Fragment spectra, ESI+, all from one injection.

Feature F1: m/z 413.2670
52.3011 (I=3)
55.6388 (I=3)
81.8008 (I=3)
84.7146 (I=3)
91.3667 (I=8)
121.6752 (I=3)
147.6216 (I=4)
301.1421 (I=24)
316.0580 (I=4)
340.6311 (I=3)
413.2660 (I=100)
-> Ion formula probably C24H38NaO4+. A better scan would help confirm this.

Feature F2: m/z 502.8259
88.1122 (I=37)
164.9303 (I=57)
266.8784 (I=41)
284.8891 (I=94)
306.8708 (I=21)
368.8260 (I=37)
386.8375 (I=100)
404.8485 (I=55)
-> Reads as inorganic or metal-containing ion. (p = 0.80).

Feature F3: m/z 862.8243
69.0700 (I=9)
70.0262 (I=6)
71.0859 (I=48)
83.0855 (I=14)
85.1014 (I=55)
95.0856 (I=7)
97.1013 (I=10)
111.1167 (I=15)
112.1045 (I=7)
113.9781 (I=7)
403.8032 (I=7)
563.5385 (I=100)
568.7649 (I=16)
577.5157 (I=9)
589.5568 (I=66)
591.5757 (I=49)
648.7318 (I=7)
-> Ion formula probably C55H108NO5+.
Peak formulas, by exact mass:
- m/z 69.0700 C5H9+
- m/z 71.0859 C5H11+
- m/z 83.0855 C6H11+
- m/z 85.1014 C6H13+
- m/z 95.0856 C7H11+
- m/z 97.1013 C7H13+
- m/z 111.1167 C8H15+
- m/z 563.5385 C37H71O3+
- m/z 589.5568 C39H73O3+

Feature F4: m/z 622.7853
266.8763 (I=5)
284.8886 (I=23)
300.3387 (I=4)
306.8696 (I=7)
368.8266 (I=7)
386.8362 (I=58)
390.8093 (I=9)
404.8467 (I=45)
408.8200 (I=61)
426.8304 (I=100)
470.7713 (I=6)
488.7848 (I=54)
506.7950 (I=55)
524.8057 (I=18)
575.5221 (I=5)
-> Reads as inorganic or metal-containing ion. (p = 0.80).

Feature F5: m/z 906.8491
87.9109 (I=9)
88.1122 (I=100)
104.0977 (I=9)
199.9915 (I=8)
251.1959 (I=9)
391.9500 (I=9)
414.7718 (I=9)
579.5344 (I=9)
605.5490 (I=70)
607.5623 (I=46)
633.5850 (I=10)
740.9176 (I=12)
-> Composition C57H112NO6+; not identified further. A better scan would help confirm this. (p = 0.98).
Peak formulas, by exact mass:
- m/z 579.5344 C37H71O4+
- m/z 605.5490 C39H73O4+
- m/z 633.5850 C41H77O4+

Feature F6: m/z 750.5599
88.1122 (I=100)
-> Fragments with one fitting formula: 88.1122 C5H14N+. Candidate ion formulas, none certain: C47H77NO4P+, score 0.10. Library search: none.

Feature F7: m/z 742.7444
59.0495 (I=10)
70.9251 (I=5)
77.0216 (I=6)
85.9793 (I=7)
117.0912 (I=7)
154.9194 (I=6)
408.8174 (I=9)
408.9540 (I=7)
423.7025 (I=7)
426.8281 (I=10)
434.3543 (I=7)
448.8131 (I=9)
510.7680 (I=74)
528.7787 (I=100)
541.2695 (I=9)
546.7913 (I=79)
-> Fragments with one fitting formula: 117.0912 C6H13O2+, 59.0495 C3H7O+. No formula scored well. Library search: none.

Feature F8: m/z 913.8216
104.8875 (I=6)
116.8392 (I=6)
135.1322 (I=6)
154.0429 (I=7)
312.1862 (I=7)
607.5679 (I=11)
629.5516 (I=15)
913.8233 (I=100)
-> Composition C57H110NaO6+; not identified further. This ion alone may not settle the call.

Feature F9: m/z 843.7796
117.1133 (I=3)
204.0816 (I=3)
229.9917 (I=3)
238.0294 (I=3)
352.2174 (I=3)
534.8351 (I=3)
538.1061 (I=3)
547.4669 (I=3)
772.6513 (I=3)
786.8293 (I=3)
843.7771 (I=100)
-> Ion formula probably C53H104NaO5+. This ion alone may not settle the call.

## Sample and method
Sample origin: Homo sapiens
Instrument: Thermo Q Exactive Orbitrap
Study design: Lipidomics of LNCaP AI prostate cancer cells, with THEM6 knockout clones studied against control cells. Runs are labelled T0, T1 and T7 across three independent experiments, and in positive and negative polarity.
Material: LNCaP AI cells
Extract: butanol-methanol (1:1)
Method: positive polarity, reversed-phase C18
Strain: LNCaP AI
This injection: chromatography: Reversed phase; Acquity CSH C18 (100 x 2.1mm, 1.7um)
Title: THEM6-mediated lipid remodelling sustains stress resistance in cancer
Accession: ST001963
